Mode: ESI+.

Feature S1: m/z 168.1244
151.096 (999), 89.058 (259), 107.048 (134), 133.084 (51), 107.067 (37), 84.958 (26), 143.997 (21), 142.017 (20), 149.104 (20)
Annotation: Precursor loses NH3 to 151.096. By mass alone: 151.096 C6H15O4+. tR 32 s.

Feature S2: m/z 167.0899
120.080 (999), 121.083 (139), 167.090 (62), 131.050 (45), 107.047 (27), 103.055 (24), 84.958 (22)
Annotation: [M+H]+ of C9H11NO2, probably Phenylalanine, NC(Cc1ccccc1)C(=O)O. Likely class: Carboxylic acids and derivatives. The selected precursor is its M+1 isotope peak. Confidence 0.86. tR 37 s.

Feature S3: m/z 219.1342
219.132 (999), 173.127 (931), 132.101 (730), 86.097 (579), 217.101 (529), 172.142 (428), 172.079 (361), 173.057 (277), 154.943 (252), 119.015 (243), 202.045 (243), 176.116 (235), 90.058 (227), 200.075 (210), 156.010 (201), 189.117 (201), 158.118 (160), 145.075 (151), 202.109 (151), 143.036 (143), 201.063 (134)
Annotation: C9H19N2O4+; most likely C9H18N2O4 as [M+H]+. No structure assigned. tR 47 s.

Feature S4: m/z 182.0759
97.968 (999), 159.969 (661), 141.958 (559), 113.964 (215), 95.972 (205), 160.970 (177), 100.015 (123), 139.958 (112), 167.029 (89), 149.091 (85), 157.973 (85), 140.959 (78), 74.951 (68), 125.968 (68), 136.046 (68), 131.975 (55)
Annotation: Reads as inorganic or metal-containing ion. Confidence 0.80. tR 72 s.

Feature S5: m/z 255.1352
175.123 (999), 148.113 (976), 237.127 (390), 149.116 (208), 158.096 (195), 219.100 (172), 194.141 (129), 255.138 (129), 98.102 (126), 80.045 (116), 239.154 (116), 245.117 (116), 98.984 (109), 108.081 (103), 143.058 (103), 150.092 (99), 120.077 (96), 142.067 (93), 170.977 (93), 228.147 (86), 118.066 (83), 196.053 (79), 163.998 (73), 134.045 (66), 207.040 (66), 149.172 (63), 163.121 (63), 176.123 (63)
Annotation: Composition C12H19N2O4+; not identified further. A better scan would help confirm this. tR 73 s.

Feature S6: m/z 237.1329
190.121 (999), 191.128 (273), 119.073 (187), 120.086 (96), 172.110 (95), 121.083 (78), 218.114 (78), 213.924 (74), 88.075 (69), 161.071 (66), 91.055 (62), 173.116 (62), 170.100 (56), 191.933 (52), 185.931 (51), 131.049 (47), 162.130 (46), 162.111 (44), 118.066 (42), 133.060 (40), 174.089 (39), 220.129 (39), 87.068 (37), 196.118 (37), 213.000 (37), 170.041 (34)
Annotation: By mass alone: 91.055 C7H7+, 88.075 C4H10NO+. tR 89 s.

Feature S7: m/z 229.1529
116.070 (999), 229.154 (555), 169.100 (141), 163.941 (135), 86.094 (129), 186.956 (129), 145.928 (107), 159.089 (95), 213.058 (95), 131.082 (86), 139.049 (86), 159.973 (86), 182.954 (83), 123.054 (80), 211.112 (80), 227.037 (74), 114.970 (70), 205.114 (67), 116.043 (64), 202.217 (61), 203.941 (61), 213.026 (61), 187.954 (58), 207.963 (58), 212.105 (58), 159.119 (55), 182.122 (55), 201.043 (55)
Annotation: By mass alone: 131.082 C5H11N2O2+, 116.070 C5H10NO2+. tR 107 s.

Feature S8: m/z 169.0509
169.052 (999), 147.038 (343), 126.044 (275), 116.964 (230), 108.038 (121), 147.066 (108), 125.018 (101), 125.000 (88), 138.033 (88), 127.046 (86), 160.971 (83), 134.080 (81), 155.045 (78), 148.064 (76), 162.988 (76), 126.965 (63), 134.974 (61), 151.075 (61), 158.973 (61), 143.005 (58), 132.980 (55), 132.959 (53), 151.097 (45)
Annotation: Precursor loses HNCO to 126.044. tR 127 s.

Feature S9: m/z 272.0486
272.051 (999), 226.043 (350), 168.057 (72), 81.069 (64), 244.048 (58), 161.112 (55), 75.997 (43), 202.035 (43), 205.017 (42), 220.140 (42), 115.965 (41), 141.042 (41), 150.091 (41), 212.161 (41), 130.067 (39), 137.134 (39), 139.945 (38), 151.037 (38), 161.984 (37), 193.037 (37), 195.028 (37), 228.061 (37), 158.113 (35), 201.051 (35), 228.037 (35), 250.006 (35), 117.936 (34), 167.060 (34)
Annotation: Precursor loses CH2O2 to 226.043. Formula candidates: C13H10N3O2S+ (score 0.08, explains 28%). tR 130 s.

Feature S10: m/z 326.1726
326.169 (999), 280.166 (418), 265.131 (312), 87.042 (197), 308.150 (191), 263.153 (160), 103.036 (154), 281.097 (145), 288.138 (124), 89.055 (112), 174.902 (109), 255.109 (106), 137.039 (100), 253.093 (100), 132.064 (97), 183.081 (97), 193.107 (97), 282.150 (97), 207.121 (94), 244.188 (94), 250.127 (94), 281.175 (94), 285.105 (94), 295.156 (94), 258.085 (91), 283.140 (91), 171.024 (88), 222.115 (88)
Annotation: Precursor loses CH2O2 to 280.166. By mass alone: 132.064 C5H10NO3+. tR 131 s.

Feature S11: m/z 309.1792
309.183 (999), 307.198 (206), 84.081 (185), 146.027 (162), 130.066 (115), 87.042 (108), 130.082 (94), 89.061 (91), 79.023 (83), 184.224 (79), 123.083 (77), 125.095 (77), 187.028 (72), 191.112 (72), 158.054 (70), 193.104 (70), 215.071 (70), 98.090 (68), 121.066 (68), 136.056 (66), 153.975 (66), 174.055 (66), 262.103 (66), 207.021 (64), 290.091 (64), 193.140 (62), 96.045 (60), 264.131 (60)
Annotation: By mass alone: 96.045 C5H6NO+, 84.081 C5H10N+. Possible markers: 84.081 (lysine or pipecolate immonium). tR 132 s.

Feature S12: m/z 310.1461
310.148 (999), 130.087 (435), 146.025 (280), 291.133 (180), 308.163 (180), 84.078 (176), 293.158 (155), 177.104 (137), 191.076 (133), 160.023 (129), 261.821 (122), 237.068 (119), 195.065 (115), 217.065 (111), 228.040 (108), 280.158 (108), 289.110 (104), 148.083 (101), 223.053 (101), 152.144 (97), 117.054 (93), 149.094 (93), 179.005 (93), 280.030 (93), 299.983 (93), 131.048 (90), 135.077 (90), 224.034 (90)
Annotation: By mass alone: 117.054 C5H9O3+. tR 133 s.

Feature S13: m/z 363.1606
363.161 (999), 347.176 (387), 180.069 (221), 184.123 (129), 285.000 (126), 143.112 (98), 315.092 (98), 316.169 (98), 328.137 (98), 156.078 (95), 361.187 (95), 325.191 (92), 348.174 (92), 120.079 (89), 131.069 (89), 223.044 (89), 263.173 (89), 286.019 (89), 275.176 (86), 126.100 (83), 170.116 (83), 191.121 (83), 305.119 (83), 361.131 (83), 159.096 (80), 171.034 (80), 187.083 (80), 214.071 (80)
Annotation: Unknown. tR 133 s.

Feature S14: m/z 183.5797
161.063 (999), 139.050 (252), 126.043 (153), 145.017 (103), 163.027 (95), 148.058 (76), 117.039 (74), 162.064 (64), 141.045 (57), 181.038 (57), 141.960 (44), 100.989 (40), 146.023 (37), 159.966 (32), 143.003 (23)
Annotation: No confident match or formula. tR 138 s.

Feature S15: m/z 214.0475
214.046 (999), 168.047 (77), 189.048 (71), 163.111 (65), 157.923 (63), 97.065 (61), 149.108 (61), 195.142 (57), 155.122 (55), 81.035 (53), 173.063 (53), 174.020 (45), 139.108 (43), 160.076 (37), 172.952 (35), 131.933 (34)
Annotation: Composition C10H9NNaO3+; not identified further. Another ion of the same compound would help confirm this. tR 143 s.

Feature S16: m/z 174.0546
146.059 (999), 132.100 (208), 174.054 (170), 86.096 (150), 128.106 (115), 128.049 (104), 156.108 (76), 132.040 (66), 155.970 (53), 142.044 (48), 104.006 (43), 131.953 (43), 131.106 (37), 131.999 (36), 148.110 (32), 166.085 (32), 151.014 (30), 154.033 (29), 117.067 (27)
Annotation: C10H8NO2+; most likely C10H7NO2 as [M+H]+. No structure assigned. A better scan would help confirm this. Confidence 0.86. tR 144 s.
Peak formulas, by exact mass: 128.049 = C9H6N+ | 146.059 = C9H8NO+ | 174.054 = precursor

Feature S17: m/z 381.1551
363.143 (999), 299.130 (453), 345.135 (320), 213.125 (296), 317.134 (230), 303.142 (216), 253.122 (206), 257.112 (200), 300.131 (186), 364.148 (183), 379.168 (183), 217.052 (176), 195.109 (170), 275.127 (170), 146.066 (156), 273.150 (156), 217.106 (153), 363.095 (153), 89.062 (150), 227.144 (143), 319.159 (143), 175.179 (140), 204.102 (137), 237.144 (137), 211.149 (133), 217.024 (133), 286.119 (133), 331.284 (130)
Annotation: Tentative composition C19H25O8+. A better scan would help confirm this. tR 151 s.

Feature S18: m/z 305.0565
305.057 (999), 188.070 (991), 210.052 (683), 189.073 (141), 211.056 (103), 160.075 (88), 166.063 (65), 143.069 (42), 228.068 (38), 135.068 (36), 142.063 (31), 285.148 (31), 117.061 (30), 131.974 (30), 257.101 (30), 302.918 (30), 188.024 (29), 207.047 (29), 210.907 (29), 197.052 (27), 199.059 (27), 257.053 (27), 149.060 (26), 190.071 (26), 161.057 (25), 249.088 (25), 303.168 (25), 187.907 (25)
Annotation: Formula candidates: C12H14N2NaO4S+ (score 0.12, explains 65%). tR 160 s.

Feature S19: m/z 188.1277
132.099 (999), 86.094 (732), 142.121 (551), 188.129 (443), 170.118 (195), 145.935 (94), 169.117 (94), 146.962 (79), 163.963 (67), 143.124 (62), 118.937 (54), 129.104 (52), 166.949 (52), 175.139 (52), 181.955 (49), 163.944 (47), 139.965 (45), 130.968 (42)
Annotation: Composition C9H18NO3+; not identified further. A better scan would help confirm this. Some main peaks are unassigned, so the spectrum may be mixed. tR 170 s.

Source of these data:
Organism: Homo sapiens
Instrument: maXis impact HD
Method: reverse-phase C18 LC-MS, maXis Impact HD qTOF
Extract: 90% ethanol-water
Material: stool (fecal swab)
Study: American Gut Phase 1 - Metabolomics
